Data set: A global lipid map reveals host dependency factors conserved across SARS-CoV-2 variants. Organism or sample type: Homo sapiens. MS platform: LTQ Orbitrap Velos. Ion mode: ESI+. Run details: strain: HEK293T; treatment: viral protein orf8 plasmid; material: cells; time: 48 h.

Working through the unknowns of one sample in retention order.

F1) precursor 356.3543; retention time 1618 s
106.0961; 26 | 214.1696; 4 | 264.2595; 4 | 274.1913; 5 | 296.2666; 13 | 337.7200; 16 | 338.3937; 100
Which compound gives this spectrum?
Composition C22H46NO2+; not identified further. Much of the strong signal is not assigned to this ion.

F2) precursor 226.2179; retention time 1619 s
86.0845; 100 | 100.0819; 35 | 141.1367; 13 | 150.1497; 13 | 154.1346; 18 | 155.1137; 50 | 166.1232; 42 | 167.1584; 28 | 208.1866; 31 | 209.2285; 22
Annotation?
Best ion formula, uncertain: C14H28NO+. A better scan would help confirm this. Much of the strong signal is not assigned to this ion.

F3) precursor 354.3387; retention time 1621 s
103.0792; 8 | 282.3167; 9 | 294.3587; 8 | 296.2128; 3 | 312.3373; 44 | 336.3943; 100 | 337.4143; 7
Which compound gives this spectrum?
Best ion formula, uncertain: C22H44NO2+. Much of the strong signal is not assigned to this ion.

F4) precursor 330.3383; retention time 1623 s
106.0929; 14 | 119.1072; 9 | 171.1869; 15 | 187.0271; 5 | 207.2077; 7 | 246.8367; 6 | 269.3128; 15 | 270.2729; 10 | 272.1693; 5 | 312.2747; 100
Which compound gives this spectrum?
Composition C20H44NO2+; not identified further. Much of the strong signal is not assigned to this ion.

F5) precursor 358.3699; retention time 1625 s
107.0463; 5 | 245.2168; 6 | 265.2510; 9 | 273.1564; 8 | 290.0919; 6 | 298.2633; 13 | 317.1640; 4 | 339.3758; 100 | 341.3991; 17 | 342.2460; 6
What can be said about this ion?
Best ion formula, uncertain: C22H48NO2+. Much of the strong signal is not assigned to this ion.

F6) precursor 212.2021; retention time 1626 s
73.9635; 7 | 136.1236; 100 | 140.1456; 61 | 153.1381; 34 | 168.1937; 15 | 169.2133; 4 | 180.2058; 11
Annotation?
Best ion formula, uncertain: C13H26NO+. Much of the strong signal is not assigned to this ion.

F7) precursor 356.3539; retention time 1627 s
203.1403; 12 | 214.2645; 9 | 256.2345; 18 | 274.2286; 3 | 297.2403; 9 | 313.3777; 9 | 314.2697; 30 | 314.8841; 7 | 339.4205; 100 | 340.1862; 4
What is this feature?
Best ion formula, uncertain: C22H46NO2+. Much of the strong signal is not assigned to this ion.

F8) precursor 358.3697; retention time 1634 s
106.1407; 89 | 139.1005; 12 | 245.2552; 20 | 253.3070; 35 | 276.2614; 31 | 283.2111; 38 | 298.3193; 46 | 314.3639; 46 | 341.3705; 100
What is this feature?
Best ion formula, uncertain: C22H48NO2+.

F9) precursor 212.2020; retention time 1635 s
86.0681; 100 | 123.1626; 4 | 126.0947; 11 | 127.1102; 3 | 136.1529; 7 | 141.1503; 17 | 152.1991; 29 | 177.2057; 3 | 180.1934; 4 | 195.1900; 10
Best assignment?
Best ion formula, uncertain: C13H26NO+. Much of the strong signal is not assigned to this ion.

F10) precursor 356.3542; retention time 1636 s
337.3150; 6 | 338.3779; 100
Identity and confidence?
Composition C22H46NO2+; not identified further. Much of the strong signal is not assigned to this ion.

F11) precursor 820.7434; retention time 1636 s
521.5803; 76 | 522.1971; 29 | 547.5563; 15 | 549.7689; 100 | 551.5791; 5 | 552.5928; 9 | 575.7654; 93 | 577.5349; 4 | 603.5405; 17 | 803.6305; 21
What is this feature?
Best ion formula, uncertain: C51H98NO6+. Much of the strong signal is not assigned to this ion.

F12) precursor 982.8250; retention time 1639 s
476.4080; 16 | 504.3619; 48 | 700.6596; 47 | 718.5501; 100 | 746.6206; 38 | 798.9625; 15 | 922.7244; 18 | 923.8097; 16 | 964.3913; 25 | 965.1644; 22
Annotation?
Best ion formula, uncertain: C58H113NO8P+. Another ion of the same compound would help confirm this.

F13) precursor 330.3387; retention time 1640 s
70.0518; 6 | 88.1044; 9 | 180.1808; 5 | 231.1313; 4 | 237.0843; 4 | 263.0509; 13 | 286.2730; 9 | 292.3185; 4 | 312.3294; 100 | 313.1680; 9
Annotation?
Composition C20H44NO2+; not identified further.

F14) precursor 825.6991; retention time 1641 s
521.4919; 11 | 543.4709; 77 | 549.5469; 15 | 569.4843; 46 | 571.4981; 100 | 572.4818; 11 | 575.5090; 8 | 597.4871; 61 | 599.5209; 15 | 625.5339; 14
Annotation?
C51H94NaO6+; most likely C51H94O6 as [M+Na]+. No structure assigned. Class: Glycerolipids. A better scan would help confirm this.
Annotated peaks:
  m/z 521.4919 C32H66NaO3+
  m/z 571.4981 C34H67O6+
  m/z 597.4871 C37H66NaO4+

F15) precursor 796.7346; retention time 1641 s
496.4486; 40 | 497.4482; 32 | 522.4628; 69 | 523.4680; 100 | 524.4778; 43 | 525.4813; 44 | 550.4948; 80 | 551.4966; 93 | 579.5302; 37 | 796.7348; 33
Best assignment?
Best ion formula, uncertain: C49H96NO6+. The selected precursor is its M+2 isotope peak.

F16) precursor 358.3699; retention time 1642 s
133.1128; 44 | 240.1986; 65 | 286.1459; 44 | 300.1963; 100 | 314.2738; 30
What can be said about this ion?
Composition C22H48NO2+; not identified further.

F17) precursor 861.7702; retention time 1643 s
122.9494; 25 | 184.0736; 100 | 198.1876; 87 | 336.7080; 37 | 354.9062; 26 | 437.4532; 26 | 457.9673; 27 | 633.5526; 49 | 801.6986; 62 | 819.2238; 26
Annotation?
Unassigned.

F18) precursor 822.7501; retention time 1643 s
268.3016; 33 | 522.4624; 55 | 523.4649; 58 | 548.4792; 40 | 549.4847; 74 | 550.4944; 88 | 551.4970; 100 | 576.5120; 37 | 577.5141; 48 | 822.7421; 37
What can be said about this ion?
Best ion formula, uncertain: C51H98NO6+. The selected precursor is its M+2 isotope peak.

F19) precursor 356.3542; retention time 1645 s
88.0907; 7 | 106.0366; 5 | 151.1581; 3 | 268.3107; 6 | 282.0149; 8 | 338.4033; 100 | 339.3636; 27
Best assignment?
Composition C22H46NO2+; not identified further. Much of the strong signal is not assigned to this ion.

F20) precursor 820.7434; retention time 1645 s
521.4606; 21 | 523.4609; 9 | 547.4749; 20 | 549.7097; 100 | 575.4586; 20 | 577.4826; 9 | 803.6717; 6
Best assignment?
Best ion formula, uncertain: C51H98NO6+. A better scan would help confirm this.

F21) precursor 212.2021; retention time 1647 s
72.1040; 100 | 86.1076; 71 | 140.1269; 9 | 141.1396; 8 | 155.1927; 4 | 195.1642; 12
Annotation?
Best ion formula, uncertain: C13H26NO+. Much of the strong signal is not assigned to this ion.

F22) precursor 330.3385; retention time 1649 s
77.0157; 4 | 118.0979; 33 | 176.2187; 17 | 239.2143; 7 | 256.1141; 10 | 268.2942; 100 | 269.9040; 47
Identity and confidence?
Best ion formula, uncertain: C20H44NO2+. Much of the strong signal is not assigned to this ion.

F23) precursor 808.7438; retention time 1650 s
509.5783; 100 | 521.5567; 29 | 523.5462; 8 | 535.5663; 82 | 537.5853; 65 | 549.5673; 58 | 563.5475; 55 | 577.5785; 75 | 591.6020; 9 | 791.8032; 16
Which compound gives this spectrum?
Composition C50H98NO6+; not identified further. A better scan would help confirm this.

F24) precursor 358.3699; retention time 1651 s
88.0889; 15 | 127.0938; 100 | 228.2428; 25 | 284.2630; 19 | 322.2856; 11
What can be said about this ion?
Composition C22H48NO2+; not identified further. Much of the strong signal is not assigned to this ion.

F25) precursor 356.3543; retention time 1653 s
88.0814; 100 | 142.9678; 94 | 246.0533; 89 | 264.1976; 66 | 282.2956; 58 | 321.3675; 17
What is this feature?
Composition C22H46NO2+; not identified further.

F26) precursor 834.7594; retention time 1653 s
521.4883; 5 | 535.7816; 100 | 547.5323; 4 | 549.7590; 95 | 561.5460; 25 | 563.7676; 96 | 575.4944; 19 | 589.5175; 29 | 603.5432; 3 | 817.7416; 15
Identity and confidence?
Composition C52H100NO6+; not identified further. A better scan would help confirm this. Much of the strong signal is not assigned to this ion.

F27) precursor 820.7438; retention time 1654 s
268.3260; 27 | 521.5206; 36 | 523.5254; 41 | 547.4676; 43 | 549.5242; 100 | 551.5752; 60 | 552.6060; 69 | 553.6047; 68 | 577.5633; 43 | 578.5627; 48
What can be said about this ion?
Best ion formula, uncertain: C51H98NO6+.

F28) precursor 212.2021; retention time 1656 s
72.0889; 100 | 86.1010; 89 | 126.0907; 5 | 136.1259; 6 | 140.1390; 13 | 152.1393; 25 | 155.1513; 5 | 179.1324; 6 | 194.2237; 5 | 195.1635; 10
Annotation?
Best ion formula, uncertain: C13H26NO+. Much of the strong signal is not assigned to this ion.

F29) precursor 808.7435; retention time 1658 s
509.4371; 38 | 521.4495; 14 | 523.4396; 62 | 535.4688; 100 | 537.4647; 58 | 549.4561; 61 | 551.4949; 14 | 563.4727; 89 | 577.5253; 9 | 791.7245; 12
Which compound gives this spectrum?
Composition C50H98NO6+; not identified further. Much of the strong signal is not assigned to this ion.

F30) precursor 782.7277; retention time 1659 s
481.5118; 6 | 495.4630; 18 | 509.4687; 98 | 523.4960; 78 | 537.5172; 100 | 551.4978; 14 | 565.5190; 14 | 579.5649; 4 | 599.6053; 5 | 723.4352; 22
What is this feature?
Composition C48H96NO6+; not identified further.

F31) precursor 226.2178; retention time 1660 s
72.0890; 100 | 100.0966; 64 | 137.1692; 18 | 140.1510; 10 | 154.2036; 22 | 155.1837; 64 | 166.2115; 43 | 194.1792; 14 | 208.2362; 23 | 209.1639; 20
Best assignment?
Best ion formula, uncertain: C14H28NO+. A better scan would help confirm this. Much of the strong signal is not assigned to this ion.

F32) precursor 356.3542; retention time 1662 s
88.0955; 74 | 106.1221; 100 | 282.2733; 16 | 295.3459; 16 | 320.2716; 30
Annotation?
Composition C22H46NO2+; not identified further. Much of the strong signal is not assigned to this ion.

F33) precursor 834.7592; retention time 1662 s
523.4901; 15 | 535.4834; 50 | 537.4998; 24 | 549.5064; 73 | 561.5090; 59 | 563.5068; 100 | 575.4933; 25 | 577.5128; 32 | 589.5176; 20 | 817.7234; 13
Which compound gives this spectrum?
Composition C52H100NO6+; not identified further.

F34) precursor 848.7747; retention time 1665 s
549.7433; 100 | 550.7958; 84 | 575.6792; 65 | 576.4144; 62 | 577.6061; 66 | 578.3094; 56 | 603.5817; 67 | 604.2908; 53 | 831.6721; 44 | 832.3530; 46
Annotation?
Best ion formula, uncertain: C53H102NO6+. Much of the strong signal is not assigned to this ion.
